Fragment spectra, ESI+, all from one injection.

{"Id": 1, "Z": "1+", "PrecMz": 561.3972, "ms2": {"57.071": [11, "C4H9+"], "69.070": [21, "C5H9+"], "73.065": [56, "C4H9O+"], "74.097": 100, "87.081": [39, "C5H11O+"], "119.070": [18, "C5H11O3+"], "133.086": 9, "145.122": [14, "C8H17O2+"], "159.138": [18, "C9H19O2+"], "561.398": [60, "C28H58NaO9+ precursor"]}}
Result: Ion formula C28H58NaO9+; adduct and structure open. This ion alone may not settle the call. RT 577 s.

{"Id": 2, "Z": "1+", "PrecMz": 485.3623, "ms2": {"74.097": 100, "95.086": [41, "C7H11+"], "107.086": [34, "C8H11+"], "109.101": [69, "C8H13+"], "121.101": 35, "125.096": [55, "C8H13O+"], "133.101": 30, "173.132": [27, "C13H17+"], "177.091": [27, "C11H13O2+"], "435.326": [33, "C30H43O2+ (loss of CH6O2)"]}}
Result: Ion formula C31H49O4+; adduct and structure open. RT 576 s.

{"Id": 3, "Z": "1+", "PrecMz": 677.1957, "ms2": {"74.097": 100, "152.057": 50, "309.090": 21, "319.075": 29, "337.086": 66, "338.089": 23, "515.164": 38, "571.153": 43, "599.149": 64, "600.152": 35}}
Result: Losses from the precursor: C6H6 to 599.149. Formula: undetermined. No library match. RT 576 s.

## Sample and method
Source given for the study: environmental samples
Mass spectrometer: Q Exactive HF
Preparation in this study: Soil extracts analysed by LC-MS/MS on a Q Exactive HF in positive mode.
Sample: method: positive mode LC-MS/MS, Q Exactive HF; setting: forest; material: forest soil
Study: Tuebingen Forest Soil Meta-Metabolome
